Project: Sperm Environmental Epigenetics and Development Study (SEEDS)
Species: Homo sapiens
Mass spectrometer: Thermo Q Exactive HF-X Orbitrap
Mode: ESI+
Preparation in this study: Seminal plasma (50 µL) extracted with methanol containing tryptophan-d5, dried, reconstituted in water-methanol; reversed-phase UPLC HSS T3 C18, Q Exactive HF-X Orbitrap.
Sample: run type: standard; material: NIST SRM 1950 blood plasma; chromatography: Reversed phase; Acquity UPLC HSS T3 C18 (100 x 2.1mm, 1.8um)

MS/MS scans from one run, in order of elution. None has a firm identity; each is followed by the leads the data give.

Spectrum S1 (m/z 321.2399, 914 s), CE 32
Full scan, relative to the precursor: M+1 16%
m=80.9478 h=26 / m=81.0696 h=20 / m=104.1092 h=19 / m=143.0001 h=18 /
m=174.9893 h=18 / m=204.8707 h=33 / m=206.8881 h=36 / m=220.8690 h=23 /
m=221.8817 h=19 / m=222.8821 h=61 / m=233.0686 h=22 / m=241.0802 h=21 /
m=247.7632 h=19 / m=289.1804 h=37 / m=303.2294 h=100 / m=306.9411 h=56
Mass differences fit H2O to 303.2294. By mass alone: 81.0696 C6H9+. Formula: undetermined. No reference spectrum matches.

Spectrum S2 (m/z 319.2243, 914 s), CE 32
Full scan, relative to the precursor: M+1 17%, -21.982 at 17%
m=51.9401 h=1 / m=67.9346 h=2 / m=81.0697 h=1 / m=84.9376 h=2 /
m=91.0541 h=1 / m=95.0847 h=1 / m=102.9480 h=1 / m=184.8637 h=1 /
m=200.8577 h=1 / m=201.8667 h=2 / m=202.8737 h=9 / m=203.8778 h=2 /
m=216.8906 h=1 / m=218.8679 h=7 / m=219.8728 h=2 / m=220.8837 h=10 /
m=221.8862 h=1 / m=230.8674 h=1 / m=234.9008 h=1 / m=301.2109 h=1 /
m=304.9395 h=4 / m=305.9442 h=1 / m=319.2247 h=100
Ion formula probably C18H32NaO3+. This ion alone may not settle the call.

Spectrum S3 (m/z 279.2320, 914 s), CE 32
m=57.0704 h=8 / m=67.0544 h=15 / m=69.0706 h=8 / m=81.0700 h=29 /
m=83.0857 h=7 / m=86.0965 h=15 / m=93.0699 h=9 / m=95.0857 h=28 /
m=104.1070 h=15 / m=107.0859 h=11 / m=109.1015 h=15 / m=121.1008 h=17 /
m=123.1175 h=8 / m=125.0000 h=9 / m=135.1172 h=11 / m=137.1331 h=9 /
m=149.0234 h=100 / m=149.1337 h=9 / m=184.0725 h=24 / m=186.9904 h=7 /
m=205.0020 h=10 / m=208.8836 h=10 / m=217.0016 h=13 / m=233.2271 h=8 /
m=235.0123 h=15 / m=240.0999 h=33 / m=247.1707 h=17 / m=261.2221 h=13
By mass alone: 137.1331 C10H17+, 135.1172 C10H15+, 123.1175 C9H15+, 121.1008 C9H13+, 109.1015 C8H13+, 107.0859 C8H11+, 95.0857 C7H11+, 93.0699 C7H9+, 86.0965 C5H12N+, 83.0857 C6H11+, 81.0700 C6H9+, 67.0544 C5H7+, 57.0704 C4H9+. Formula: undetermined. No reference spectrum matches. The spectrum may be mixed.

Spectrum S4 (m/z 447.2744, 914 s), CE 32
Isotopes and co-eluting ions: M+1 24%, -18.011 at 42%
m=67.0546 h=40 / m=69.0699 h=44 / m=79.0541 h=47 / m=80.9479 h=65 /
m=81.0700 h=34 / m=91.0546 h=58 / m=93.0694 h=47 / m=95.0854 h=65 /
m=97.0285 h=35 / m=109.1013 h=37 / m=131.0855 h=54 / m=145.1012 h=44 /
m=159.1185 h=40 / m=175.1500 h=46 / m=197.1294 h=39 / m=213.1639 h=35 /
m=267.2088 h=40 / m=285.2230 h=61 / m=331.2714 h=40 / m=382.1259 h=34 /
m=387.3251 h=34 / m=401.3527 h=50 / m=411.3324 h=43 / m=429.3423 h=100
Ion formula probably C26H39O6+.

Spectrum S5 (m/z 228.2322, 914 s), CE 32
m=55.0545 h=1 (C4H7+ (C10H23NO lost)) / m=57.0545 h=1 / m=57.0602 h=1 / m=57.0701 h=2 (C4H9+ (C10H21NO lost)) /
m=60.0446 h=1 (C2H6NO+ (C12H24 lost)) / m=69.0706 h=1 (C5H9+ (C9H21NO lost)) / m=71.0856 h=1 (C5H11+ (C9H19NO lost)) / m=74.0604 h=1 (C3H8NO+ (C11H22 lost)) /
m=81.0697 h=1 (C6H9+ (C8H21NO lost)) / m=83.0856 h=1 (C6H11+ (C8H19NO lost)) / m=85.1010 h=1 (C6H13+ (C8H17NO lost)) / m=88.0757 h=6 (C4H10NO+ (C10H20 lost)) /
m=95.0854 h=2 (C7H11+ (C7H19NO lost)) / m=97.1013 h=1 (C7H13+ (C7H17NO lost)) / m=102.0913 h=4 (C5H12NO+ (C9H18 lost)) / m=109.1013 h=1 (C8H13+ (C6H17NO lost)) /
m=116.1070 h=2 (C6H14NO+ (C8H16 lost)) / m=167.9175 h=1 / m=168.9250 h=5 / m=175.1485 h=1 /
m=182.9385 h=1 / m=185.9270 h=3 / m=186.9354 h=3 / m=193.1603 h=1 /
m=203.9390 h=4 / m=204.9455 h=1 / m=213.9600 h=1 / m=228.2322 h=100 (C14H30NO+ precursor)
[M+H]+ of C14H29NO; a weak lead is Tetradecanamide, CCCCCCCCCCCCCC(N)=O or something close to it. Class: Fatty Acyls. The spectrum may be mixed.
Candidates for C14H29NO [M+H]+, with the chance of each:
  Tetradecanamide, CCCCCCCCCCCCCC(N)=O (0.65)
  something else (0.35)

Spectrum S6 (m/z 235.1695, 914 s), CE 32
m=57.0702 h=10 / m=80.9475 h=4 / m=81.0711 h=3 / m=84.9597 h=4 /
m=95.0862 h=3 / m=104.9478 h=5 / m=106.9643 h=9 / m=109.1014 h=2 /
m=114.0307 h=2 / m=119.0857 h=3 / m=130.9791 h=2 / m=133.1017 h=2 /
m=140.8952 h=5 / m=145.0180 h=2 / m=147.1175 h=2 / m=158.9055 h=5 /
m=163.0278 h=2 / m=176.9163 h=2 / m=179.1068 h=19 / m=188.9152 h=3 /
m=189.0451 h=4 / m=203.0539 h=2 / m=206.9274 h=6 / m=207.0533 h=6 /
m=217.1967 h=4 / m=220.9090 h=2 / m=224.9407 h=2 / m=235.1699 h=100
The ion is C15H23O2+. The spectrum may be mixed.

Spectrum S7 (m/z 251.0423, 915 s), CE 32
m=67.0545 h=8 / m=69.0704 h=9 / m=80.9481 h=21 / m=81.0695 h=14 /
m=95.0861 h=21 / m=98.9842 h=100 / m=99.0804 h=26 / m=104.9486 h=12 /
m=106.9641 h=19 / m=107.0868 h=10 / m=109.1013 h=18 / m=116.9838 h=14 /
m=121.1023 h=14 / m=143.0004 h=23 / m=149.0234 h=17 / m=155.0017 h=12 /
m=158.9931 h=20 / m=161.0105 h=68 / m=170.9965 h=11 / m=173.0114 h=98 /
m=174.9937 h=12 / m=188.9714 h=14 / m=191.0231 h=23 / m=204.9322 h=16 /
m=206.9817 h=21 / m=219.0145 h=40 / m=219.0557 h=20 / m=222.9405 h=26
Reads as metal adduct ion. The spectrum may be mixed.

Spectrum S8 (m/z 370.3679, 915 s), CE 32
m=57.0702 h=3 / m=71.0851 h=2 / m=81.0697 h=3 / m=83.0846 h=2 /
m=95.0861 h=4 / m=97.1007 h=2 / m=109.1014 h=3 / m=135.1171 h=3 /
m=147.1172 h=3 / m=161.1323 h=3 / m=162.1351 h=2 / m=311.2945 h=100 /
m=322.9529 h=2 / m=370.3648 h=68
Mass differences fit C3H9N to 311.2945. Formula candidates: C23H48NO2+ (score 0.85, explains 68%). If right, neutral C23H47NO2, [M+H]+. Under C23H48NO2+: fragment formulas: 311.2945 C20H39O2+, 95.0861 C7H11+. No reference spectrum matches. The spectrum may be mixed.

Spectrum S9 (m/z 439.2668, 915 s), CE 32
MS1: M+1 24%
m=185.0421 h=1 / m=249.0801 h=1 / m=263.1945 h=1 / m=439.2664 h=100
Ion formula probably C22H40NaO7+.

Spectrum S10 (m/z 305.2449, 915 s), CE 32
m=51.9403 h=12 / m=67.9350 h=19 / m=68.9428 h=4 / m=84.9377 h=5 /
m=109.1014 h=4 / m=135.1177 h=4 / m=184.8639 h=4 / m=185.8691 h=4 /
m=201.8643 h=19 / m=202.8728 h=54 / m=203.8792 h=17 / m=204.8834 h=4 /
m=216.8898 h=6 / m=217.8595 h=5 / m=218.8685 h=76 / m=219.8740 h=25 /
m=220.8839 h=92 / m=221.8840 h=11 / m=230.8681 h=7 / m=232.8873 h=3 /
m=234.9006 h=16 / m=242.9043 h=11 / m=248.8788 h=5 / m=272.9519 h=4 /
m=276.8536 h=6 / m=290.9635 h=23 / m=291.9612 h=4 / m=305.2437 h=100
The ion is C18H34NaO2+. This ion alone may not settle the call. Some main peaks are unassigned, so the spectrum may be mixed. The spectrum may be mixed.

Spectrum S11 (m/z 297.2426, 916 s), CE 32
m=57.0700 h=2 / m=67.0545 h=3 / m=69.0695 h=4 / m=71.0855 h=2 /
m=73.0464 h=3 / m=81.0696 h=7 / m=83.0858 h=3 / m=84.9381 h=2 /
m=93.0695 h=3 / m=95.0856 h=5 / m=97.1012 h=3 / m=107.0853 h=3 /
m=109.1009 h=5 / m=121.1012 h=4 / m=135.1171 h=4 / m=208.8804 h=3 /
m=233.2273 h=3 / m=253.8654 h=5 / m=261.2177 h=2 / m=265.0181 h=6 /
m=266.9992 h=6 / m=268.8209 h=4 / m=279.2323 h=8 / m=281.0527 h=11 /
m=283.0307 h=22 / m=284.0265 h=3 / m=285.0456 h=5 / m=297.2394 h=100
Mass differences fit H2O to 279.2323. By mass alone: 135.1171 C10H15+, 121.1012 C9H13+, 109.1009 C8H13+, 107.0853 C8H11+, 97.1012 C7H13+, 95.0856 C7H11+, 93.0695 C7H9+, 83.0858 C6H11+, 81.0696 C6H9+, 71.0855 C5H11+, 69.0695 C5H9+, 67.0545 C5H7+, 57.0700 C4H9+. Formula: undetermined. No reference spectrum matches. The spectrum may be mixed.

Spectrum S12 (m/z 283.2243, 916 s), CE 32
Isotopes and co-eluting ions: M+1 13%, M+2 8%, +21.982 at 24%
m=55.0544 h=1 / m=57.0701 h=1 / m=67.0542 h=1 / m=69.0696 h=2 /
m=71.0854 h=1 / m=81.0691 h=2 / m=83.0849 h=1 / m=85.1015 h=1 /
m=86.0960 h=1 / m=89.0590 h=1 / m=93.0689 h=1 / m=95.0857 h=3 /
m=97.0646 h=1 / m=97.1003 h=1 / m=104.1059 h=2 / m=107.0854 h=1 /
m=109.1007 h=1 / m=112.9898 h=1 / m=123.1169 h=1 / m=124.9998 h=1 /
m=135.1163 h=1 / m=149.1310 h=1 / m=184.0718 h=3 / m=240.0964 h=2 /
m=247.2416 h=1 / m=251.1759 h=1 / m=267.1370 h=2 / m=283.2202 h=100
By mass alone: 85.1015 C6H13+, 71.0854 C5H11+, 69.0696 C5H9+, 67.0542 C5H7+, 57.0701 C4H9+, 55.0544 C4H7+. Formula: undetermined. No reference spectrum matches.

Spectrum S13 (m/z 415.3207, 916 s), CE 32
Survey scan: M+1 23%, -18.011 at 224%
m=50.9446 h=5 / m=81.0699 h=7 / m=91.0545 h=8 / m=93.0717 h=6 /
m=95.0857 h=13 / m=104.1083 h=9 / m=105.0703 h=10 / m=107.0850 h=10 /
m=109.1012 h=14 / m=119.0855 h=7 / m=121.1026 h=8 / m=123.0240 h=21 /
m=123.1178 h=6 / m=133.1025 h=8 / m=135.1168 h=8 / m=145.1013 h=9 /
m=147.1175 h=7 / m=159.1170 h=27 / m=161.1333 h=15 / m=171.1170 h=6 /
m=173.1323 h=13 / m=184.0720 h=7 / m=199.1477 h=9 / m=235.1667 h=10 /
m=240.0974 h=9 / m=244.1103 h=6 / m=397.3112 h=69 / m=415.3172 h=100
Mass differences fit H2O to 397.3112. By mass alone: 173.1323 C13H17+, 171.1170 C13H15+, 159.1170 C12H15+, 147.1175 C11H15+, 145.1013 C11H13+, 135.1168 C10H15+, 119.0855 C9H11+, 109.1012 C8H13+, 105.0703 C8H9+, 95.0857 C7H11+, 91.0545 C7H7+, 81.0699 C6H9+. Formula: undetermined. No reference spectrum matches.

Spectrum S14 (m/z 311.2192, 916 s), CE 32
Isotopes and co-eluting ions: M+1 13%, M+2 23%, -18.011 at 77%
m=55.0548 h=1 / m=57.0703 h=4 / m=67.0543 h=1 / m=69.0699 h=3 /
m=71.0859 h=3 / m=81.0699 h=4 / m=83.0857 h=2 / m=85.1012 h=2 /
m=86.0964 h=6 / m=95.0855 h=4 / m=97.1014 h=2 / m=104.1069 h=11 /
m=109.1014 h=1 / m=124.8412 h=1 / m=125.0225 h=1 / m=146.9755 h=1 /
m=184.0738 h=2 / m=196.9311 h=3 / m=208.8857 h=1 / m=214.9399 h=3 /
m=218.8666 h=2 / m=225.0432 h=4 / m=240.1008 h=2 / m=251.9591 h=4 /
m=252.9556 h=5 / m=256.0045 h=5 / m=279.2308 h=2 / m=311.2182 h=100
By mass alone: 109.1014 C8H13+, 104.1069 C5H14NO+, 97.1014 C7H13+, 95.0855 C7H11+, 86.0964 C5H12N+, 85.1012 C6H13+, 83.0857 C6H11+, 81.0699 C6H9+, 71.0859 C5H11+, 69.0699 C5H9+, 67.0543 C5H7+, 57.0703 C4H9+, 55.0548 C4H7+. Often a marker: 104.1069 (choline); isomers are possible. Formula: undetermined. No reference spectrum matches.

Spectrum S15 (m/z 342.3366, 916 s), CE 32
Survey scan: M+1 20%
m=57.0704 h=3 / m=81.0702 h=3 / m=86.0972 h=2 / m=95.0861 h=3 /
m=104.1073 h=6 (C5H14NO+) / m=109.1026 h=2 / m=113.9532 h=2 / m=144.8917 h=2 /
m=283.2633 h=100 (C18H35O2+ (C3H9N lost)) / m=319.1910 h=2
[M]+ of C21H44NO2; a weak lead is hexadecanoylcholine, CCCCCCCCCCCCCCCC(=O)OCC[N+](C)(C)C or something close to it. Class: Organonitrogen compounds.
Candidates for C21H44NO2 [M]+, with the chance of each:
  hexadecanoylcholine, CCCCCCCCCCCCCCCC(=O)OCC[N+](C)(C)C (0.41)
  something else (0.59)
